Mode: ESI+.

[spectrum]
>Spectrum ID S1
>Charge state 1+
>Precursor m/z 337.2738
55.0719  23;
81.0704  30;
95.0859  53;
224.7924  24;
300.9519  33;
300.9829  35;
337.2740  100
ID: [M+H]+ of C21H36O3; best candidate, uncertain: Pregnanetriol, CC(O)C1(O)CCC2C3CCC4CC(O)CCC4(C)C3CCC21C. tR 16 s. Energy setting: 40.

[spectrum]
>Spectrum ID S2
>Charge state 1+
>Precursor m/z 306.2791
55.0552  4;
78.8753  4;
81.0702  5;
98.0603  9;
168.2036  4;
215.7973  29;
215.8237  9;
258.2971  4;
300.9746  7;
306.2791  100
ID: Tentative composition C20H36NO+. tR 15 s. Energy setting: 40.

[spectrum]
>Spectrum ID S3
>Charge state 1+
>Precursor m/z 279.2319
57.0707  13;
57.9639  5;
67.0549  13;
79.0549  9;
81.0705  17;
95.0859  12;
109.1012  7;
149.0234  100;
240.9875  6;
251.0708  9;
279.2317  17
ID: Composition C18H31O2+; not identified further. The spectrum may be mixed. tR 16 s. Energy setting: 40.

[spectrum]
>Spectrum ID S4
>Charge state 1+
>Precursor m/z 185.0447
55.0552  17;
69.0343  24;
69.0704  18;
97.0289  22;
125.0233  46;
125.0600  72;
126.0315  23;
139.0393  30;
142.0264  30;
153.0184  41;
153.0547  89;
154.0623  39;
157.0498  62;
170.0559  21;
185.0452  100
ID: Ion C8H9O5+, likely [M+H]+ of C8H8O5; structure open. The spectrum may be mixed. tR 16 s. Energy setting: 40.
Structure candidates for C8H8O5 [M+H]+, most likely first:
  2-hydroxy-3,5-dimethoxycyclohexa-2,5-diene-1,4-dione, COC1=CC(=O)C(O)=C(OC)C1=O (0.36)
  COC1=C(C)C(=O)C(O)=C(O)C1=O (0.06)
  Spinulosin, COC1=C(O)C(=O)C(C)=C(O)C1=O (0.04)
  none of these (0.54)
Peaks:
  m/z 185.0452 C8H9O5+ (precursor)
  m/z 157.0498 C7H9O4+
  m/z 153.0184 C7H5O4+
  m/z 142.0264 C6H6O4+•
  m/z 139.0393 C7H7O3+
  m/z 126.0315 C6H6O3+•
  m/z 125.0233 C6H5O3+
  m/z 97.0289 C5H5O2+
  m/z 69.0704 C5H9+
  m/z 69.0343 C4H5O+
  m/z 55.0552 C4H7+

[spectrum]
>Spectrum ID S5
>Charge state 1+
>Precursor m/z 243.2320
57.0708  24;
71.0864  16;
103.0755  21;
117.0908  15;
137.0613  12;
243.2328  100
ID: Ion C15H31O2+, likely [M+H]+ of C15H30O2; structure open. tR 15 s. Energy setting: 40.
Structure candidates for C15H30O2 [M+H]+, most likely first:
  Methyl tetradecanoate, CCCCCCCCCCCCCC(=O)OC (0.41)
  8-methylnonyl 3-methylbutanoate, CC(C)CCCCCCCOC(=O)CC(C)C (0.09)
  8-methylnonyl 2-methylbutanoate, CCC(C)C(=O)OCCCCCCCC(C)C (0.04)
  none of these (0.46)
Peaks:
  m/z 243.2328 C15H31O2+ (precursor)
  m/z 117.0908 C6H13O2+
  m/z 103.0755 C5H11O2+
  m/z 71.0864 C5H11+
  m/z 57.0708 C4H9+

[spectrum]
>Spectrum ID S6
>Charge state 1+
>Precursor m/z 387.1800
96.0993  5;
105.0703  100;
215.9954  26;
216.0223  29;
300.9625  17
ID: Ion C22H27O6+, likely [M+H]+ of C22H26O6; structure open. A better scan would help confirm this. tR 15 s. Energy setting: 40.
Structure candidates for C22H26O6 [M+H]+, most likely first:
  Cc1ccc(C2OC3COC(c4ccc(C)cc4)OC3C(C(O)CO)O2)cc1 (0.40)
  none of these (0.60)
Peaks:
  m/z 105.0703 C8H9+

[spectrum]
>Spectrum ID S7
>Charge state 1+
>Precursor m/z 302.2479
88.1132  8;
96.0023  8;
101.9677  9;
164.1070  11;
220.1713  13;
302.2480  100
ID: Tentative composition C20H32NO+. A better scan would help confirm this. tR 16 s. Energy setting: 40.

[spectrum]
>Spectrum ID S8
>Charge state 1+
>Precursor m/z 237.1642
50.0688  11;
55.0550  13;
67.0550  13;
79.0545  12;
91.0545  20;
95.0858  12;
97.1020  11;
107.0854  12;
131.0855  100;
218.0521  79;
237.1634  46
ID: Tentative composition C18H21+. A better scan would help confirm this. The spectrum may be mixed. tR 17 s. Energy setting: 40.
Peaks:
  m/z 237.1634 C18H21+ (precursor)
  m/z 131.0855 C10H11+
  m/z 107.0854 C8H11+
  m/z 97.1020 C7H13+
  m/z 95.0858 C7H11+
  m/z 91.0545 C7H7+
  m/z 79.0545 C6H7+
  m/z 67.0550 C5H7+
  m/z 55.0550 C4H7+

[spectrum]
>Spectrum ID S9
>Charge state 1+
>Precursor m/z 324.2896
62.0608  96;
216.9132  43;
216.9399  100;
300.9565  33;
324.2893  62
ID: Composition C20H38NO2+; not identified further. Some main peaks are unassigned, so the spectrum may be mixed. tR 15 s. Energy setting: 40.

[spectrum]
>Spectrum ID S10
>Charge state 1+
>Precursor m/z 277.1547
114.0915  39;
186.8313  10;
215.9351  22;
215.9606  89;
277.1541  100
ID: Tentative composition C15H21N2O3+. A better scan would help confirm this. The spectrum may be mixed. tR 16 s. Energy setting: 40.

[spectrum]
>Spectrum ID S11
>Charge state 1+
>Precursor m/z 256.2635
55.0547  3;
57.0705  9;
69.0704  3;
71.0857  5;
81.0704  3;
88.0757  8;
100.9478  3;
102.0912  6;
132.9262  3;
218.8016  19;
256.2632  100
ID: Ion C16H34NO+, likely [M+H]+ of C16H33NO; structure open. tR 15 s. Energy setting: 40.
Structure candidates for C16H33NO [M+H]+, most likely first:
  Palmitamide, CCCCCCCCCCCCCCCC(N)=O (0.35)
  none of these (0.65)
Peaks:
  m/z 256.2632 C16H34NO+ (precursor)
  m/z 102.0912 C5H12NO+
  m/z 88.0757 C4H10NO+
  m/z 81.0704 C6H9+
  m/z 71.0857 C5H11+
  m/z 69.0704 C5H9+
  m/z 57.0705 C4H9+
  m/z 55.0547 C4H7+

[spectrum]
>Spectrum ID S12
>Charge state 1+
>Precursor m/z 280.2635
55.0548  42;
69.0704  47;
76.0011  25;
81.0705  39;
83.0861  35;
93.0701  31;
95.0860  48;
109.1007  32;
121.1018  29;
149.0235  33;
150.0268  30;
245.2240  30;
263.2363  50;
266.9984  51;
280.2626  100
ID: Composition C18H34NO+; not identified further. tR 15 s. Energy setting: 40.
Peaks:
  m/z 280.2626 C18H34NO+ (precursor)
  m/z 121.1018 C9H13+
  m/z 109.1007 C8H13+
  m/z 95.0860 C7H11+
  m/z 93.0701 C7H9+
  m/z 83.0861 C6H11+
  m/z 81.0705 C6H9+
  m/z 69.0704 C5H9+
  m/z 55.0548 C4H7+

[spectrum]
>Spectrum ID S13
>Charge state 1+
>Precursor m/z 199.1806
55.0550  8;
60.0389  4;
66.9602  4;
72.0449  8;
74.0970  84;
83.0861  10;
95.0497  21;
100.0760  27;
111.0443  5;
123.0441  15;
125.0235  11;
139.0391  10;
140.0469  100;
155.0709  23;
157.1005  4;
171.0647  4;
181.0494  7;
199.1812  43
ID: Ion C11H23N2O+, likely [M+H]+ of C11H22N2O; structure open. The spectrum may be mixed. tR 15 s. Energy setting: 40.

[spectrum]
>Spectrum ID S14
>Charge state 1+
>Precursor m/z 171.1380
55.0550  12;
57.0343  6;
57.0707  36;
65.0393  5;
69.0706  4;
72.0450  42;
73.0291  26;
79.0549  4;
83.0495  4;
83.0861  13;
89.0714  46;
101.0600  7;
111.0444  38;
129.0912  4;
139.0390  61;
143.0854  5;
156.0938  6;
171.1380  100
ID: Ion C10H19O2+, likely [M+H]+ of C10H18O2; structure open. The spectrum may be mixed. tR 14 s. Energy setting: 40.

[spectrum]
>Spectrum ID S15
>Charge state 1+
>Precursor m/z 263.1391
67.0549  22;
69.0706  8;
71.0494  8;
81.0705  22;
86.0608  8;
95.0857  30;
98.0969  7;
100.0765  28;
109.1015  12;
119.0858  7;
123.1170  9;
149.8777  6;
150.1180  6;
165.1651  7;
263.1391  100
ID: Ion C14H19N2O3+, likely [M+H]+ of C14H18N2O3; structure open. A better scan would help confirm this. The spectrum may be mixed. tR 16 s. Energy setting: 40.
Peaks:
  m/z 263.1391 C14H19N2O3+ (precursor)
  m/z 123.1170 C9H15+
  m/z 119.0858 C9H11+
  m/z 109.1015 C8H13+
  m/z 100.0765 C5H10NO+
  m/z 98.0969 C6H12N+
  m/z 95.0857 C7H11+
  m/z 86.0608 C4H8NO+
  m/z 81.0705 C6H9+
  m/z 71.0494 C4H7O+
  m/z 69.0706 C5H9+
  m/z 67.0549 C5H7+

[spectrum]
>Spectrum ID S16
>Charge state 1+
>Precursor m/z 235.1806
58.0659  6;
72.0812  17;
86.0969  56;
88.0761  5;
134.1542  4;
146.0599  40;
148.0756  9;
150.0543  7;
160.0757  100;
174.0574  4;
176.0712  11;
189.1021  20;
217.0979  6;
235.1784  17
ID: Tentative composition C14H23N2O+. The spectrum may be mixed. tR 17 s. Energy setting: 40.

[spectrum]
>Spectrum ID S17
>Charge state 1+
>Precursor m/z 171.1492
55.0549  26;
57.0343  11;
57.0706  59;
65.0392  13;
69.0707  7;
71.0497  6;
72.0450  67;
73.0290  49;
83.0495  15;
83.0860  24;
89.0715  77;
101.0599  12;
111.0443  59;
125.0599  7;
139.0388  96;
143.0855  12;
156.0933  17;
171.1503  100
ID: Tentative composition C9H19N2O+. The spectrum may be mixed. tR 14 s. Energy setting: 40.
Structure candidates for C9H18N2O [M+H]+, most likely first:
  3-Cyclohexyl-1,1-dimethylurea, CN(C)C(=O)NC1CCCCC1 (0.11)
  none of these (0.89)
Peaks:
  m/z 171.1503 C9H19N2O+ (precursor)
  m/z 89.0715 C3H9N2O+
  m/z 83.0860 C6H11+
  m/z 83.0495 C5H7O+
  m/z 72.0450 C3H6NO+
  m/z 71.0497 C4H7O+
  m/z 69.0707 C5H9+
  m/z 65.0392 C5H5+
  m/z 57.0706 C4H9+
  m/z 57.0343 C3H5O+
  m/z 55.0549 C4H7+

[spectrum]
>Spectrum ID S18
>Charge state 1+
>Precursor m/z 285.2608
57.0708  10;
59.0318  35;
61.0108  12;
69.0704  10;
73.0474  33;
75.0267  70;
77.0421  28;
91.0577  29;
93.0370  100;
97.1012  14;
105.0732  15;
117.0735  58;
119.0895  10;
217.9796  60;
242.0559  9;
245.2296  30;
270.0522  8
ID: Tentative composition C18H35O2+. What was isolated is the M+2 isotope of that ion. tR 14 s. Energy setting: 40.

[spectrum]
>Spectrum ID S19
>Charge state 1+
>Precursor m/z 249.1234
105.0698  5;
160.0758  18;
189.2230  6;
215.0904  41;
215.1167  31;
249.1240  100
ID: Composition C13H17N2O3+; not identified further. A better scan would help confirm this. The spectrum may be mixed. tR 16 s. Energy setting: 40.

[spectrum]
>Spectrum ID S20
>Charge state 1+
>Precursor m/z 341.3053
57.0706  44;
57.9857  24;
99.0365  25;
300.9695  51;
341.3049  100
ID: Tentative composition C21H41O3+. tR 17 s. Energy setting: 40.

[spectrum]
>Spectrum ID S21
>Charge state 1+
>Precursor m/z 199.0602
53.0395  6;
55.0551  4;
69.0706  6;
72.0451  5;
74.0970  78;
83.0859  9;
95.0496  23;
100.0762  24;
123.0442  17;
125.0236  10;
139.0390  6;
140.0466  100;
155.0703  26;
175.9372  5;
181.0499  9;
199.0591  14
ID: [M+H]+ of C9H10O5, probably Syringic acid, COc1cc(C(=O)O)cc(OC)c1O. The spectrum may be mixed. tR 15 s. Energy setting: 40.
Structure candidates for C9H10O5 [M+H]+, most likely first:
  Syringic acid, COc1cc(C(=O)O)cc(OC)c1O (0.76)
  3-Hydroxy-4,5-dimethoxybenzoic acid, COc1cc(C(=O)O)cc(O)c1OC (0.05)
  none of these (0.19)
Peaks:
  m/z 199.0591 C9H11O5+ (precursor)
  m/z 181.0499 C9H9O4+
  m/z 155.0703 C8H11O3+
  m/z 140.0466 C7H8O3+•
  m/z 139.0390 C7H7O3+
  m/z 125.0236 C6H5O3+
  m/z 123.0442 C7H7O2+
  m/z 95.0496 C6H7O+
  m/z 83.0859 C6H11+
  m/z 69.0706 C5H9+
  m/z 55.0551 C4H7+
  m/z 53.0395 C4H5+

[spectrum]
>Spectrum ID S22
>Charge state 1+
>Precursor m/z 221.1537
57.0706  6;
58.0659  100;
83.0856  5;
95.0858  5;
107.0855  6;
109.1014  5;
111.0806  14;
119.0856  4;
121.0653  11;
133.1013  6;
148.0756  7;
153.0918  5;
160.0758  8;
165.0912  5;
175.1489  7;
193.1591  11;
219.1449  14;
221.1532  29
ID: Tentative composition C14H21O2+. The spectrum may be mixed. tR 14 s. Energy setting: 40.

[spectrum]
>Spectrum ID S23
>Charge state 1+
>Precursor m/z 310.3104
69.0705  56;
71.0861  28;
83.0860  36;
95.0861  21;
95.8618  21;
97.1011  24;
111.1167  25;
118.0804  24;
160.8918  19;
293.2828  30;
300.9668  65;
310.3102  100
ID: Composition C20H40NO+; not identified further. tR 15 s. Energy setting: 40.
Peaks:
  m/z 310.3102 C20H40NO+ (precursor)
  m/z 111.1167 C8H15+
  m/z 97.1011 C7H13+
  m/z 95.0861 C7H11+
  m/z 83.0860 C6H11+
  m/z 71.0861 C5H11+
  m/z 69.0705 C5H9+

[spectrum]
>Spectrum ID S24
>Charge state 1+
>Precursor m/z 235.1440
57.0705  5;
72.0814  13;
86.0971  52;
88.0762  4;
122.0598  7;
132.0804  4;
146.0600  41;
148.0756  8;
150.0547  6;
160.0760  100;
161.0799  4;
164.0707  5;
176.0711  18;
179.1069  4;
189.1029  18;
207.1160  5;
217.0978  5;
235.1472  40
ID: [M+H]+ of C13H18N2O2; best candidate, uncertain: CC(O)CNCCc1c[nH]c2ccc(O)cc12. The spectrum may be mixed. tR 16 s. Energy setting: 40.
Structure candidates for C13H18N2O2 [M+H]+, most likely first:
  CC(O)CNCCc1c[nH]c2ccc(O)cc12 (0.53)
  CC(CO)NCCc1c[nH]c2ccc(O)cc12 (0.04)
  none of these (0.43)
Peaks:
  m/z 235.1472 C13H19N2O2+ (precursor)
  m/z 189.1029 C11H13N2O+
  m/z 179.1069 C11H15O2+
  m/z 176.0711 C10H10NO2+
  m/z 164.0707 C9H10NO2+
  m/z 160.0760 C10H10NO+
  m/z 150.0547 C8H8NO2+
  m/z 148.0756 C9H10NO+
  m/z 146.0600 C9H8NO+
  m/z 132.0804 C9H10N+
  m/z 122.0598 C7H8NO+
  m/z 88.0762 C4H10NO+
  m/z 86.0971 C5H12N+
  m/z 72.0814 C4H10N+
  m/z 57.0705 C4H9+

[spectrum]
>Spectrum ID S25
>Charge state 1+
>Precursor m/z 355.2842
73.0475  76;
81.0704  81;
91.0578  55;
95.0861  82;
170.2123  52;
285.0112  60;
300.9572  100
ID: Tentative composition C21H39O4+. Some main peaks are unassigned, so the spectrum may be mixed. tR 16 s. Energy setting: 40.

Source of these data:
Source: Triticum aestivum
MS platform: Thermo Q Exactive HF-X Orbitrap
This injection: extract: 80% methanol; material: grain; strain: Zhoumai 22; method: positive polarity, C18; sample source: wheat grains; cultivar: ZM22
Project: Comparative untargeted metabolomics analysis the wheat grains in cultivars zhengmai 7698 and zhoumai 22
